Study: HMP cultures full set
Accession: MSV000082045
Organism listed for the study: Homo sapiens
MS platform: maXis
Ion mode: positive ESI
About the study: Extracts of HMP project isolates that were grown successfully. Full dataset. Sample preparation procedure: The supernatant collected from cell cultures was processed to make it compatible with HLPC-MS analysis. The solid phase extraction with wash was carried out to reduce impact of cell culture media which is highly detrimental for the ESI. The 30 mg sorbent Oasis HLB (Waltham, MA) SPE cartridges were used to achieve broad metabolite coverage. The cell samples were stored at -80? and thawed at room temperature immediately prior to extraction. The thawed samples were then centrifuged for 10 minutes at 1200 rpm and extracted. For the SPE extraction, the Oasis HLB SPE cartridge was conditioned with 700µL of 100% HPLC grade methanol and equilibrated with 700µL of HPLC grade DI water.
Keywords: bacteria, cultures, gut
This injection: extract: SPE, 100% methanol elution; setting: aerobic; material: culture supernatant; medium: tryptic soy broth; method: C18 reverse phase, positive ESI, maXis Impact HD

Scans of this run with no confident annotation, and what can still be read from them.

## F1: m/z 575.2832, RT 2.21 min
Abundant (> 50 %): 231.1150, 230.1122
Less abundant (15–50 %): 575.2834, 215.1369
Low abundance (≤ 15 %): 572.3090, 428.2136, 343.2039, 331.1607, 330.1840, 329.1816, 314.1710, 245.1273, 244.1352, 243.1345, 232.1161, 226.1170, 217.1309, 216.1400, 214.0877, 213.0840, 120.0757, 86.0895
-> Ion C27H39N6O8+, likely [M+H]+ of C27H38N6O8; structure open. Class: Polypeptides. A better scan would help confirm this. (p = 0.84).
Annotated peaks: 120.0757: C3H10N3O2+ | 226.1170: C10H16N3O3+ | 230.1122: C9H16N3O4+ | 231.1150: C18H15+ | 245.1273: C14H17N2O2+ | 314.1710: C14H24N3O5+ | 329.1816: C14H25N4O5+ | 331.1607: C13H23N4O6+ | 575.2834: precursor
Chance of each structure for C27H38N6O8 [M+H]+: NC(=O)CCC(NC(=O)C1CCCN1C(=O)C1CCCN1C(=O)C(N)Cc1ccccc1)C(=O)NC(CO)C(=O)O, p=46% | other, p=54%

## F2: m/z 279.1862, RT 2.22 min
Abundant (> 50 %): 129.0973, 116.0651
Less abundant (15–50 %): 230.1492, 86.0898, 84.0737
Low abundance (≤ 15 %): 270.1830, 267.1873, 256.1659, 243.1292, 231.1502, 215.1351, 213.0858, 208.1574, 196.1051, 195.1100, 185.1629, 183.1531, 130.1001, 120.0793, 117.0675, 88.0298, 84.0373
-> Best ion formula, uncertain: C19H23N2+. A better scan would help confirm this. Some main peaks are unassigned, so the spectrum may be mixed.

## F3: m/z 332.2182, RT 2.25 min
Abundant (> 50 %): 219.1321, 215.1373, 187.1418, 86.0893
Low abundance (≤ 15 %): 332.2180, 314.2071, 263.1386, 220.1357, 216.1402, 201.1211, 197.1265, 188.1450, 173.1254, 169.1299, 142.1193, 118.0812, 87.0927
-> Best ion formula, uncertain: C15H30N3O5+. This ion alone may not settle the call. (p = 0.86).
Annotated peaks: 197.1265: C10H17N2O2+ | 215.1373: C10H19N2O3+ | 219.1321: C9H19N2O4+ | 314.2071: C15H28N3O4+ (loss of H2O) | 332.2180: precursor

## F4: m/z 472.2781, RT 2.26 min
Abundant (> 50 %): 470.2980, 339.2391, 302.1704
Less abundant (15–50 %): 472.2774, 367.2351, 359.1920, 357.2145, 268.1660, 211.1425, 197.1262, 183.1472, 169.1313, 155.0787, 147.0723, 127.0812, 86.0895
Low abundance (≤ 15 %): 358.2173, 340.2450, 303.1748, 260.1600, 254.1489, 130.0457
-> Ion C21H38N5O7+, likely [M+H]+ of C21H37N5O7; structure open. Class: Polypeptides. (p = 0.95).
Annotated peaks: 155.0787: C5H9N5O+• | 197.1262: C8H15N5O+• | 211.1425: C11H19N2O2+ | 254.1489: C12H20N3O3+ | 260.1600: C11H22N3O4+ | 302.1704: C13H24N3O5+ | 359.1920: C15H27N4O6+ | 367.2351: C18H31N4O4+ | 472.2774: precursor

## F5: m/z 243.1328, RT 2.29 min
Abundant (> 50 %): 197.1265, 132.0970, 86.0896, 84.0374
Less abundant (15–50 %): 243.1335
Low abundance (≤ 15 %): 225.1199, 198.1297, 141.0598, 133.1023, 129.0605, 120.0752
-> Tentatively PyroglutamylIsoleucine, CCC(C)C(NC(=O)C1CCC(=O)N1)C(=O)O or a related isomer (C11H18N2O4, [M+H]+). Some main peaks are unassigned, so the spectrum may be mixed.

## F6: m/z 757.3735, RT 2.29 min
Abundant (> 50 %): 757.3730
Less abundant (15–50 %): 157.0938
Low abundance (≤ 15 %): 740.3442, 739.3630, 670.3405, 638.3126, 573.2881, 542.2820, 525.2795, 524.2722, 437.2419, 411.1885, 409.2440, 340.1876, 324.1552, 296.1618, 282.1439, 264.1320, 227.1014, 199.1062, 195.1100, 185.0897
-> Ion C32H53N8O13+, likely [M+H]+ of C32H52N8O13; structure open. (p = 0.78).
Annotated peaks: 199.1062: C9H15N2O3+ | 227.1014: C10H15N2O4+ | 437.2419: C26H33N2O4+ | 638.3126: C28H44N7O10+ | 670.3405: C29H48N7O11+ (loss of C3H5NO2) | 739.3630: C32H51N8O12+ (loss of H2O) | 740.3442: C32H50N7O13+ (loss of NH3) | 757.3730: precursor

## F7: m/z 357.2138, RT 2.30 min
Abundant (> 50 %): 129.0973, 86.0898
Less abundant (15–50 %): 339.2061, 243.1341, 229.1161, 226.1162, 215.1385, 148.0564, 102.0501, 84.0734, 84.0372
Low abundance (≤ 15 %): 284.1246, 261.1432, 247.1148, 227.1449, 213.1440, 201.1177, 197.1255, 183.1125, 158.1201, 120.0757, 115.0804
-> Composition C16H29N4O5+; not identified further. A better scan would help confirm this.

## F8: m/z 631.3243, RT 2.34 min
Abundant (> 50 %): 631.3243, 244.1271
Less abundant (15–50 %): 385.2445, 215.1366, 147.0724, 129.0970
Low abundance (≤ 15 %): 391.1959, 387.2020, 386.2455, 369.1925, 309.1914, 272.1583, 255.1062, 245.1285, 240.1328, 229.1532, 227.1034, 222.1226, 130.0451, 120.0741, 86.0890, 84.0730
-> Best ion formula, uncertain: C30H44N7O8+. The selected precursor is its M+1 isotope peak. (p = 0.68)

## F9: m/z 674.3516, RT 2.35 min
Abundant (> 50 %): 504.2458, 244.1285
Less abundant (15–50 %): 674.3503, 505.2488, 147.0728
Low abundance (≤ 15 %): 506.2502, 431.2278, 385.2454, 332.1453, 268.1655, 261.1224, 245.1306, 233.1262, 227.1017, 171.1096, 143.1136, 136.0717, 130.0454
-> Tentatively CC(N)C(=O)NC(C(=O)N1CCCC1C(=O)NC(Cc1ccc(O)cc1)C(=O)N1CCCC1C(=O)NC(CCC(N)=O)C(=O)O)C(C)C or a related isomer (C32H47N7O9, [M+H]+). (p = 0.50).
Annotated peaks: 136.0717: C3H10N3O3+ | 261.1224: C14H17N2O3+ | 268.1655: C13H22N3O3+ | 674.3503: precursor
Chance of each structure for C32H47N7O9 [M+H]+: CC(N)C(=O)NC(C(=O)N1CCCC1C(=O)NC(Cc1ccc(O)cc1)C(=O)N1CCCC1C(=O)NC(CCC(N)=O)C(=O)O)C(C)C, p=50% | other, p=50%

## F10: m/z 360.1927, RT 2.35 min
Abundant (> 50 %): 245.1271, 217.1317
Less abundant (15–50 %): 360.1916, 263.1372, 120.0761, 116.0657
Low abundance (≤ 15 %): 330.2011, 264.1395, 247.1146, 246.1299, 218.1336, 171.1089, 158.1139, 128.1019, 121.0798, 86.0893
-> Tentatively Pro-Phe-Pro, O=C(NC(Cc1ccccc1)C(=O)N1CCCC1C(=O)O)C1CCCN1 or a related isomer (C19H25N3O4, [M+H]+). Class: Polypeptides. A better scan would help confirm this. (p = 0.65).
Annotated peaks: 120.0761: C3H10N3O2+ | 217.1317: C13H17N2O+ | 245.1271: C14H17N2O2+ | 263.1372: C14H19N2O3+ (loss of C5H7NO) | 360.1916: precursor
Chance of each structure for C19H25N3O4 [M+H]+: Pro-Phe-Pro, O=C(NC(Cc1ccccc1)C(=O)N1CCCC1C(=O)O)C1CCCN1, p=65% | Phe-Pro-Pro, NC(Cc1ccccc1)C(=O)N1CCCC1C(=O)N1CCCC1C(=O)O, p=7% | other, p=28%

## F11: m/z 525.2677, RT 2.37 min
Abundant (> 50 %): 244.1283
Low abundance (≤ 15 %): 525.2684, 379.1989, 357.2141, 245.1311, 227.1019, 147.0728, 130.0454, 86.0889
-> Ion C23H37N6O8+, likely [M+H]+ of C23H36N6O8; structure open. Class: Polypeptides. (p = 0.90).
Annotated peaks: 244.1283: C10H18N3O4+ | 525.2684: precursor
Chance of each structure for C23H36N6O8 [M+H]+: CC(C)CC(NC(=O)CNC(=O)C1CCC(=O)N1)C(=O)N1CCCC1C(=O)NC(CCC(N)=O)C(=O)O (in silico), p=6% | CCC(C)C(NC(=O)CNC(=O)C1CCC(=O)N1)C(=O)N1CCCC1C(=O)NC(CCC(N)=O)C(=O)O (in silico), p=4% | other, p=90%

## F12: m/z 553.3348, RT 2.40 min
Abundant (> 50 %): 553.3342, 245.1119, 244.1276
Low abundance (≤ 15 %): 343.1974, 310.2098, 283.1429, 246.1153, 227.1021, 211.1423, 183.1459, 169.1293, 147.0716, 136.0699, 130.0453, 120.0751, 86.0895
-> Tentatively CC(C)CC(N)C(=O)N1CCCC1C(=O)NC(C(=O)N1CCCC1C(=O)NC(CCC(N)=O)C(=O)O)C(C)C or a related isomer (C26H44N6O7, [M+H]+). (p = 0.56).
Annotated peaks: 244.1276: C10H18N3O4+ | 245.1119: C10H17N2O5+ | 283.1429: C17H19N2O2+ | 343.1974: C15H27N4O5+ | 553.3342: precursor
Chance of each structure for C26H44N6O7 [M+H]+: CC(C)CC(N)C(=O)N1CCCC1C(=O)NC(C(=O)N1CCCC1C(=O)NC(CCC(N)=O)C(=O)O)C(C)C, p=56% | CCC(C)C(N)C(=O)N1CCCC1C(=O)NC(C(=O)N1CCCC1C(=O)NC(CCC(N)=O)C(=O)O)C(C)C (in silico), p=5% | other, p=39%

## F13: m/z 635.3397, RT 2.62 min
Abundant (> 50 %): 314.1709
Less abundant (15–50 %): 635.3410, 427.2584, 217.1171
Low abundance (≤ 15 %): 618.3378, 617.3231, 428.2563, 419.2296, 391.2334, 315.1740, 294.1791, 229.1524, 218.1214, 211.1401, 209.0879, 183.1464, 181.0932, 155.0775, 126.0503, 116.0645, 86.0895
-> Ion C30H47N6O9+, likely [M+H]+ of C30H46N6O9; structure open. (p = 0.90).
Annotated peaks: 181.0932: C4H13N4O4+ | 211.1401: C6H19N4O4+ | 217.1171: C9H17N2O4+ | 314.1709: C14H24N3O5+ | 427.2584: C25H35N2O4+ | 617.3231: C30H45N6O8+ (loss of H2O) | 635.3410: precursor
Chance of each structure for C30H46N6O9 [M+H]+: CC(C)CC(NC(=O)C1CCCN1C(=O)C1CCC(=O)N1)C(=O)N1CCCC1C(=O)N1CCCC1C(=O)NC(C(=O)O)C(C)O (in silico), p=13% | CCC(C)C(NC(=O)C1CCCN1C(=O)C1CCC(=O)N1)C(=O)N1CCCC1C(=O)N1CCCC1C(=O)NC(C(=O)O)C(C)O (in silico), p=3% | other, p=84%

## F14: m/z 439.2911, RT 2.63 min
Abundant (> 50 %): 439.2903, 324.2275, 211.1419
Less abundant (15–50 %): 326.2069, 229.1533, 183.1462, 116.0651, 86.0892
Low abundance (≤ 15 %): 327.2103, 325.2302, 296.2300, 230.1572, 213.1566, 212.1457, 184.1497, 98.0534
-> Ion C22H39N4O5+, likely [M+H]+ of C22H38N4O5; structure open. Class: Polypeptides. A better scan would help confirm this. (p = 0.93).
Annotated peaks: 211.1419: C11H19N2O2+ | 229.1533: C11H21N2O3+ | 324.2275: C17H30N3O3+ | 326.2069: C16H28N3O4+ | 439.2903: precursor
Chance of each structure for C22H38N4O5 [M+H]+: CCC(C)C(N)C(=O)N1CCCC1C(=O)NC(CC(C)C)C(=O)N1CCCC1C(=O)O (in silico), p=6% | CC(C)CC(N)C(=O)N1CCCC1C(=O)NC(CC(C)C)C(=O)N1CCCC1C(=O)O (in silico), p=6% | CCC(C)C(NC(=O)C1CCCN1C(=O)C(N)CC(C)C)C(=O)N1CCCC1C(=O)O (in silico), p=4% | other, p=84%

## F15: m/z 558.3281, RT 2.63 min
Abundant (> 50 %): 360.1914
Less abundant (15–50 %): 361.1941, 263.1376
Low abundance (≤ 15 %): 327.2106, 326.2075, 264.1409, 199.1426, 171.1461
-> [M+H]+ of C29H43N5O6; probably CC(C)C(N)C(=O)NC(C(=O)N1CCCC1C(=O)N1CCCC1C(=O)NC(Cc1ccccc1)C(=O)O)C(C)C or a near isomer. Class: Polypeptides. (p = 0.77).
Annotated peaks: 263.1376: C14H19N2O3+ | 326.2075: C16H28N3O4+ | 360.1914: C19H26N3O4+
Chance of each structure for C29H43N5O6 [M+H]+: CC(C)C(N)C(=O)NC(C(=O)N1CCCC1C(=O)N1CCCC1C(=O)NC(Cc1ccccc1)C(=O)O)C(C)C, p=77% | other, p=23%

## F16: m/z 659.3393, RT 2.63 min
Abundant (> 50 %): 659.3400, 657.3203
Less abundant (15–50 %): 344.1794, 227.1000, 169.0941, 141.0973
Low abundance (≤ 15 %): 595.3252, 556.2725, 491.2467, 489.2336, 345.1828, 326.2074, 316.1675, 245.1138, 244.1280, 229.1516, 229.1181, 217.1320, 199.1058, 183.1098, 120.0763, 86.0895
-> Ion C32H47N6O9+, likely [M+H]+ of C32H46N6O9; structure open. (p = 0.84).
Annotated peaks: 120.0763: C3H10N3O2+ | 169.0941: C6H11N5O+• | 183.1098: C7H13N5O+• | 217.1320: C13H17N2O+ | 244.1280: C10H18N3O4+ | 316.1675: C22H22NO+ | 326.2074: C16H28N3O4+ | 344.1794: C15H26N3O6+ | 556.2725: C28H38N5O7+ | 595.3252: C31H43N6O6+ (loss of CH2O2 + H2O) | 659.3400: precursor
Chance of each structure for C32H46N6O9 [M+H]+: CC(N)C(=O)N1CCCC1C(=O)NC(Cc1ccccc1)C(=O)N1CCCC1C(=O)NC(CCC(=O)O)C(=O)NC(C(=O)O)C(C)C (in silico), p=13% | other, p=87%

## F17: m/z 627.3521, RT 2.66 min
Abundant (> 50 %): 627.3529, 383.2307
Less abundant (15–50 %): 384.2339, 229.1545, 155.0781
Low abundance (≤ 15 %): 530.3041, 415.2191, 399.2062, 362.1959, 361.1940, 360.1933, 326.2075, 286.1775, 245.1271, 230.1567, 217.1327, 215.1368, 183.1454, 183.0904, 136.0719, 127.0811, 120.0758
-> Tentatively Isoleucine, L-prolyl-phenylalanyl-prolylglycyl-prolyl-, CCC(C)C(NC(=O)C1CCCN1C(=O)CNC(=O)C1CCCN1C(=O)C(Cc1ccccc1)NC(=O)C1CCCN1)C(=O)O or a related isomer (C32H46N6O7, [M+H]+). Class: Polypeptides. (p = 0.69).
Annotated peaks: 120.0758: C3H10N3O2+ | 136.0719: C3H10N3O3+ | 217.1327: C13H17N2O+ | 229.1545: C11H21N2O3+ | 245.1271: C14H17N2O2+ | 326.2075: C16H28N3O4+ | 361.1940: C16H29N2O7+ | 627.3529: precursor
Chance of each structure for C32H46N6O7 [M+H]+: Isoleucine, L-prolyl-phenylalanyl-prolylglycyl-prolyl-, CCC(C)C(NC(=O)C1CCCN1C(=O)CNC(=O)C1CCCN1C(=O)C(Cc1ccccc1)NC(=O)C1CCCN1)C(=O)O, p=69% | CC(C)CC(NC(=O)C1CCCN1C(=O)CNC(=O)C1CCCN1C(=O)C(Cc1ccccc1)NC(=O)C1CCCN1)C(=O)O (in silico), p=3% | other, p=28%

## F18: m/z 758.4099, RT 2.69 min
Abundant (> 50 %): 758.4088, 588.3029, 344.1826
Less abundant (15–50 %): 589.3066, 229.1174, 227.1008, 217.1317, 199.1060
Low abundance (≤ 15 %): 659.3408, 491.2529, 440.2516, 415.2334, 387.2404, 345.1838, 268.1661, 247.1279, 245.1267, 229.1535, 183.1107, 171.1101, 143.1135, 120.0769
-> Ion C37H56N7O10+, likely [M+H]+ of C37H55N7O10; structure open. (p = 0.86).
Annotated peaks: 120.0769: C3H10N3O2+ | 227.1008: C10H15N2O4+ | 229.1535: C11H21N2O3+ | 245.1267: C14H17N2O2+
Chance of each structure for C37H55N7O10 [M+H]+: CC(NC(=O)C(N)C(C)C)C(=O)N1CCCC1C(=O)NC(Cc1ccccc1)C(=O)N1CCCC1C(=O)NC(CCC(=O)O)C(=O)NC(C(=O)O)C(C)C (in silico), p=22% | other, p=78%

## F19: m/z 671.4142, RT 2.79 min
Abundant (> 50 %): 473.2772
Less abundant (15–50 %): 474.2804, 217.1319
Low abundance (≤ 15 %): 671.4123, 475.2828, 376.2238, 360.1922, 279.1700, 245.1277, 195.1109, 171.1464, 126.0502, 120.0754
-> Tentatively CC(C)CC(NC(=O)C(Cc1ccccc1)NC(=O)C1CCCN1C(=O)C1CCCN1C(=O)C(NC(=O)C(N)C(C)C)C(C)C)C(=O)O or a related isomer (C35H54N6O7, [M+H]+). Class: Polypeptides. (p = 0.58).
Annotated peaks: 120.0754: C3H10N3O2+ | 217.1319: C13H17N2O+ | 245.1277: C14H17N2O2+ | 279.1700: C15H23N2O3+ | 473.2772: C25H37N4O5+ | 671.4123: precursor
Chance of each structure for C35H54N6O7 [M+H]+: CC(C)CC(NC(=O)C(Cc1ccccc1)NC(=O)C1CCCN1C(=O)C1CCCN1C(=O)C(NC(=O)C(N)C(C)C)C(C)C)C(=O)O, p=58% | CCC(C)C(NC(=O)C(Cc1ccccc1)NC(=O)C1CCCN1C(=O)C1CCCN1C(=O)C(NC(=O)C(N)C(C)C)C(C)C)C(=O)O (in silico), p=5% | other, p=37%

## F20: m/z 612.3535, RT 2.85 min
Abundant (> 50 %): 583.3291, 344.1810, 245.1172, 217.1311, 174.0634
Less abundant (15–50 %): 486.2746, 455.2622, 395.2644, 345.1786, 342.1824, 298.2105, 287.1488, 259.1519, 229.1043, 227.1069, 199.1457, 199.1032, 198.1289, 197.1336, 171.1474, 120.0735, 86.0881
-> Unknown.

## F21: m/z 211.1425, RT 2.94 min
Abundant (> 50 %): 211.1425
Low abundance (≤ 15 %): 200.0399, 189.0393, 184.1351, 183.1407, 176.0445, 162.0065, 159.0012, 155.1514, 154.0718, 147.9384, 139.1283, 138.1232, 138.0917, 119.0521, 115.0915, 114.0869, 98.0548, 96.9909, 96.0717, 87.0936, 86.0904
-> Composition C11H19N2O2+; not identified further. A better scan would help confirm this.

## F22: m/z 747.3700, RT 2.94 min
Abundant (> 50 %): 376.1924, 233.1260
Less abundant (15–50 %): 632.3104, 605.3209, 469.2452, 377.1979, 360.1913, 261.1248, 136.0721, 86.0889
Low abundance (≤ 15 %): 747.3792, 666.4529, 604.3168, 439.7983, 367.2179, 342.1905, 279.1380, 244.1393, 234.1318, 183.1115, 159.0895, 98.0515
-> Ion C39H51N6O9+, likely [M+H]+ of C39H50N6O9; structure open. A better scan would help confirm this. (p = 0.91).
Annotated peaks: 136.0721: C3H10N3O3+ | 183.1115: C9H15N2O2+ | 244.1393: C9H18N5O3+ | 279.1380: C19H19O2+ | 360.1913: C19H26N3O4+
Chance of each structure for C39H50N6O9 [M+H]+: CC(C)CC(NC(=O)C(Cc1ccccc1)NC(=O)C1CCC(=O)N1)C(=O)N1CCCC1C(=O)NC(Cc1ccc(O)cc1)C(=O)N1CCCC1C(=O)O (in silico), p=16% | other, p=84%
